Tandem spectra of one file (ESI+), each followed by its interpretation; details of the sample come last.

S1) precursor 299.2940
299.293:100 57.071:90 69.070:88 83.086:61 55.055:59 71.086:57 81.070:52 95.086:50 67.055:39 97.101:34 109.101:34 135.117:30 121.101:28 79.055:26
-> Candidate ion formulas, none certain: C19H39O2+ (89% of fragment height). The first would be C19H38O2 as [M+H]+. If C19H39O2+: main product ions: 135.117 C10H15+, 121.101 C9H13+, 109.101 C8H13+, 97.101 C7H13+, 95.086 C7H11+, 83.086 C6H11+, 81.070 C6H9+, 79.055 C6H7+, 71.086 C5H11+, 69.070 C5H9+, 67.055 C5H7+, 57.071 C4H9+, 55.055 C4H7+. tR 7.4 min.

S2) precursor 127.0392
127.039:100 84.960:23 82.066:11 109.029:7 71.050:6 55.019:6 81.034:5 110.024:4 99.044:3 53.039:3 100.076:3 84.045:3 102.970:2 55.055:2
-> Tentative composition C6H7O3+. tR 7.5 min.

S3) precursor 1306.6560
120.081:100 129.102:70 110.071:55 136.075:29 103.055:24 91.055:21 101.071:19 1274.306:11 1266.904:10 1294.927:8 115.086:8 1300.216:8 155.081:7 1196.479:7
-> Low-mass fragments fit 120.081 C8H10N+, 115.086 C5H11N2O+, 110.071 C5H8N3+, 103.055 C8H7+, 101.071 C4H9N2O+, 91.055 C7H7+. tR 6.2 min.

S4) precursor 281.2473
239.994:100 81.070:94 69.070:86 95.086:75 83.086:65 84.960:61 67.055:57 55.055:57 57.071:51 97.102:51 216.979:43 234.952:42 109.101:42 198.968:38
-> Composition C18H33O2+; not identified further. (p = 1.00). tR 6.6 min.
Fragment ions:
  109.101 = C8H13+
  97.102 = C7H13+
  95.086 = C7H11+
  83.086 = C6H11+
  81.070 = C6H9+
  69.070 = C5H9+
  67.055 = C5H7+
  57.071 = C4H9+
  55.055 = C4H7+

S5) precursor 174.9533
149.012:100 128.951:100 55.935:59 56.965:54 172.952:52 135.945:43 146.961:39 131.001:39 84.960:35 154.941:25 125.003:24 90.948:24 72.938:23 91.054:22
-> Likely inorganic or metal-containing ion. A better scan would help confirm this. (p = 0.78). tR 6.7 min.

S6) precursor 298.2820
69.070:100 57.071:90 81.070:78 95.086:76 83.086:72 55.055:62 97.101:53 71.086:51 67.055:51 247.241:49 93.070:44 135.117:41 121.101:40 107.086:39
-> Low-mass fragments fit 97.101 C7H13+, 95.086 C7H11+, 93.070 C7H9+, 83.086 C6H11+, 81.070 C6H9+, 71.086 C5H11+, 69.070 C5H9+, 67.055 C5H7+, 57.071 C4H9+, 55.055 C4H7+. tR 6.7 min.

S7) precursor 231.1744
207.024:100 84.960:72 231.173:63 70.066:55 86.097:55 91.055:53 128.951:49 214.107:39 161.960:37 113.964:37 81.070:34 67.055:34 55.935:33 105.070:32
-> Low-mass fragments fit 105.070 C8H9+, 91.055 C7H7+, 81.070 C6H9+, 67.055 C5H7+. tR 6.7 min.

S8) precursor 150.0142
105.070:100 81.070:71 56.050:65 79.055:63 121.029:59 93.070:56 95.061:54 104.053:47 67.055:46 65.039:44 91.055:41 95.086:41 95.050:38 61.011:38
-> No annotation. tR 7.2 min.

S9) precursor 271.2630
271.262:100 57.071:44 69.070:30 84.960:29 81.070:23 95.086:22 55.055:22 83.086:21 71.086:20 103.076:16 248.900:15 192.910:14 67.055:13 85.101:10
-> Low-mass fragments fit 85.101 C6H13+, 83.086 C6H11+, 71.086 C5H11+, 69.070 C5H9+, 67.055 C5H7+, 57.071 C4H9+, 55.055 C4H7+. tR 7.1 min.

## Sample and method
Organism: Mus musculus
Instrument: Q Exactive Plus
Material: oesophagus
Strain: C3H/HeJ
Health: acute Chagas disease
Treatment: infected, benznidazole
Method: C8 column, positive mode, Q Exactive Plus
Time: 17 days after infection
Project: carnitine treatment, acute stage Chagas disease, liver and oesophagus, positive mode
Keywords: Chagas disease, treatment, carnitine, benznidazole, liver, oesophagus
